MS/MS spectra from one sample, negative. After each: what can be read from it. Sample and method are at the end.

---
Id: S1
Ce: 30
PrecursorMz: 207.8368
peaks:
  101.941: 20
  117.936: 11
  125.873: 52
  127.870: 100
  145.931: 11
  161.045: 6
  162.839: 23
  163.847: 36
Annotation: Reads as inorganic or metal-containing ion. Estimated probability 0.80. Observed at 456 s.

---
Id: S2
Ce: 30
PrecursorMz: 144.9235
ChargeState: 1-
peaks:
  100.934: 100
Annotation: Reads as inorganic or metal-containing ion. Estimated probability 0.80. Observed at 456 s.

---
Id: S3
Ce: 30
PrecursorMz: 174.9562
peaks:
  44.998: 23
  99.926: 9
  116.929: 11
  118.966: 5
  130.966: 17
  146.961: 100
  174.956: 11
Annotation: Reads as inorganic or metal-containing ion. Estimated probability 0.80. Observed at 456 s.

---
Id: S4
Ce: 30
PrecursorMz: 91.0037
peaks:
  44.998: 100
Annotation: Ion formula C2H3O4-; adduct and structure open. A better scan would help confirm this. Estimated probability 0.94. Observed at 456 s.
Peaks:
  44.998: CHO2- (loss of CH2O2)

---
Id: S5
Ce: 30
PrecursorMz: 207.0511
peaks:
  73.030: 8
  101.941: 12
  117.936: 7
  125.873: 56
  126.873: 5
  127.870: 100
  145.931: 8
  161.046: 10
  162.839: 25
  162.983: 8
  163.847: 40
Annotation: Ion formula C7H11O7-; adduct and structure open. Some main peaks are unassigned, so the spectrum may be mixed. The spectrum may be mixed. Observed at 456 s.

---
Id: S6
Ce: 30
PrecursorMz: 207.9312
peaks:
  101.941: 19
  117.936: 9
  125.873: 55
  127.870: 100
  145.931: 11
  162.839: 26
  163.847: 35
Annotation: Reads as inorganic or metal-containing ion. Estimated probability 0.80. The spectrum may be mixed. Observed at 456 s.

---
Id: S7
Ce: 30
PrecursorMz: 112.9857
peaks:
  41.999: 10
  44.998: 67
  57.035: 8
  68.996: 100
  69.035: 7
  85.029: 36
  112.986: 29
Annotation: [M-H]- of C2HF3O2; best candidate, uncertain: Trifluoroacetic acid, O=C(O)C(F)(F)F. Observed at 456 s.

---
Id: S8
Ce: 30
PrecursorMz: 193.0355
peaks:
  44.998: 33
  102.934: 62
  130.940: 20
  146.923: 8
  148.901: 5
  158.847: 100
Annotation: Tentative composition C6H9O7-. The call may need more than this one scan. Some main peaks are unassigned, so the spectrum may be mixed. The spectrum may be mixed. Observed at 456 s.

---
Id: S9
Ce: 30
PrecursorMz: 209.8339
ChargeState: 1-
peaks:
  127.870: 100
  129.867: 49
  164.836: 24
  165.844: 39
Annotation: Reads as inorganic or metal-containing ion. Estimated probability 0.80. Observed at 457 s.

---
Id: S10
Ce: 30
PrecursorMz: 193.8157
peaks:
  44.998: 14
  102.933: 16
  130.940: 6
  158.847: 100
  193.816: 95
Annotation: Reads as inorganic or metal-containing ion. Estimated probability 0.80. Observed at 457 s.

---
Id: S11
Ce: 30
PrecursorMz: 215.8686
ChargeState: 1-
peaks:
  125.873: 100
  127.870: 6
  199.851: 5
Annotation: Reads as inorganic or metal-containing ion. Estimated probability 0.80. Observed at 457 s.

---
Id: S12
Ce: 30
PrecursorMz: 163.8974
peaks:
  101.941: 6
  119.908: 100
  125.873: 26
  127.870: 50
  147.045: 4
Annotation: Reads as inorganic or metal-containing ion. Estimated probability 0.80. The spectrum may be mixed. Observed at 457 s.

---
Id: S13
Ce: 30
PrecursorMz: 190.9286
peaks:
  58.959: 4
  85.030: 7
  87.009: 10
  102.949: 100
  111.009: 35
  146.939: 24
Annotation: Reads as inorganic or metal-containing ion. Estimated probability 0.80. Observed at 457 s.

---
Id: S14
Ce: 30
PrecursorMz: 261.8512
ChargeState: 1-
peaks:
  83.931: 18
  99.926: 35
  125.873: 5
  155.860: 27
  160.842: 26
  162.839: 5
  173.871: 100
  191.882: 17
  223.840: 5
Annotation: Reads as inorganic or metal-containing ion. Estimated probability 0.80. Observed at 457 s.

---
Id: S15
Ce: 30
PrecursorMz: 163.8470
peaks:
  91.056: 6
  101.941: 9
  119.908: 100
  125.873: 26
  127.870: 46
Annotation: Reads as inorganic or metal-containing ion. Estimated probability 0.80. The spectrum may be mixed. Observed at 457 s.

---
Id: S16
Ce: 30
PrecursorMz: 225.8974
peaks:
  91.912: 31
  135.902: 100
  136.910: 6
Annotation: Reads as inorganic or metal-containing ion. Estimated probability 0.80. Observed at 457 s.

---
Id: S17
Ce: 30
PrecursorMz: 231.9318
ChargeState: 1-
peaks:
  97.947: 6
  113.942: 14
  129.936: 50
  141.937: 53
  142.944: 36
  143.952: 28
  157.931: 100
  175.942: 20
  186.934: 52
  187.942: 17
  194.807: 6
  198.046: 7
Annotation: Reads as inorganic or metal-containing ion. Estimated probability 0.80. Observed at 457 s.

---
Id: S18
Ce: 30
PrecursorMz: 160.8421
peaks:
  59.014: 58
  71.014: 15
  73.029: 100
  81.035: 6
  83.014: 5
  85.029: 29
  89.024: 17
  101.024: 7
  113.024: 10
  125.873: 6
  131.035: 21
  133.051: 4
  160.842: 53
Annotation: No formula scored well. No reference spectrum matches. The spectrum may be mixed. Observed at 458 s.

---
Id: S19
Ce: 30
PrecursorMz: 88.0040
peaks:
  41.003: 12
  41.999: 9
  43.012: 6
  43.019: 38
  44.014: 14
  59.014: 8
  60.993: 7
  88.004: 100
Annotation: Mass differences fit HCN to 60.993, CO2 to 44.014, CH2O2 to 41.999. Fragments with one fitting formula: 41.003 C2HO-. No formula scored well. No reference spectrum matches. Observed at 458 s.

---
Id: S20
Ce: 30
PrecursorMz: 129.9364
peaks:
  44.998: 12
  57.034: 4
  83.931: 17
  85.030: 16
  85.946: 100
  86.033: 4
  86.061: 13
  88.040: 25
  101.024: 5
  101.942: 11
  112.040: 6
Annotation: Reads as inorganic or metal-containing ion. Estimated probability 0.80. Observed at 458 s.

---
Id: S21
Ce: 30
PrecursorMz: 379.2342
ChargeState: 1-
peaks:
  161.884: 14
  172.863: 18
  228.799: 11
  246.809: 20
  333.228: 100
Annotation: Ion formula C18H35O8-; adduct and structure open. A better scan would help confirm this. Estimated probability 0.91. Observed at 458 s.
Peaks:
  333.228: C17H33O6- (loss of CH2O2)

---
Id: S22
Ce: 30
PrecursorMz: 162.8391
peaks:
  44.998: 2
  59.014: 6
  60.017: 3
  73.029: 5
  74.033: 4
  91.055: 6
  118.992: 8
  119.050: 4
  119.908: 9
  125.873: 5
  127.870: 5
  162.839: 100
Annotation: No formula scored well. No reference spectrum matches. Observed at 458 s.

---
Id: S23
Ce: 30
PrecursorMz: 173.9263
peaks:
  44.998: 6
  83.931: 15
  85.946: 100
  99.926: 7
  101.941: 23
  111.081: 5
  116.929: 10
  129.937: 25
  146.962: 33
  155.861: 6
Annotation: Reads as inorganic or metal-containing ion. Estimated probability 0.80. Observed at 458 s.

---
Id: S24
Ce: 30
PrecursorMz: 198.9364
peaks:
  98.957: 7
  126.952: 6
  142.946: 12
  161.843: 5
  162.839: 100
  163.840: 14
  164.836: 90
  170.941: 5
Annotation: Reads as inorganic or metal-containing ion. Estimated probability 0.80. The spectrum may be mixed. Observed at 458 s.

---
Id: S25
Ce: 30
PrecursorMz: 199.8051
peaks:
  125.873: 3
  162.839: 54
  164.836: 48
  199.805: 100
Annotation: Reads as inorganic or metal-containing ion. Estimated probability 0.80. Observed at 459 s.

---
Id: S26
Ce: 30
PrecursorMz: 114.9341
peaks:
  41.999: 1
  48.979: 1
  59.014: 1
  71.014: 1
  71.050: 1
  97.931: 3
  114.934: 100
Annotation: Reads as inorganic or metal-containing ion. A better scan would help confirm this. Estimated probability 0.72. Observed at 459 s.

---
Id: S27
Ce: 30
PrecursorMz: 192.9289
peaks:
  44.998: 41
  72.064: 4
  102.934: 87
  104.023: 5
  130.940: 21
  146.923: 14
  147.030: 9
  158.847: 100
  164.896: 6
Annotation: Reads as inorganic or metal-containing ion. Estimated probability 0.80. The spectrum may be mixed. Observed at 459 s.

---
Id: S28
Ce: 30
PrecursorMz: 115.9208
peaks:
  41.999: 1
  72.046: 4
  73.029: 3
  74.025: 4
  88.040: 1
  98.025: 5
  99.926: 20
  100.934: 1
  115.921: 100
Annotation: Reads as inorganic or metal-containing ion. A better scan would help confirm this. Estimated probability 0.78. Observed at 459 s.

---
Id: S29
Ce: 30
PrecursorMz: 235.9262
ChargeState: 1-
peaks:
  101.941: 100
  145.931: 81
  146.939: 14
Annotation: Reads as inorganic or metal-containing ion. Estimated probability 0.80. Observed at 459 s.

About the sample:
Species: Lacticaseibacillus casei
Mass spectrometer: Thermo Orbitrap Exploris 120
Study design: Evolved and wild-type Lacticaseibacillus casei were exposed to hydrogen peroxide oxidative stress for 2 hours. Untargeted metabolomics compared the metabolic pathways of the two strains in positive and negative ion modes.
Medium: MRS
Time: 2 hours
Material: bacterial cells
Method: negative ion mode, reversed phase
Treatment: hydrogen peroxide oxidative stress
Dose: 1.5 mM
Genotype: evolved strain
Project: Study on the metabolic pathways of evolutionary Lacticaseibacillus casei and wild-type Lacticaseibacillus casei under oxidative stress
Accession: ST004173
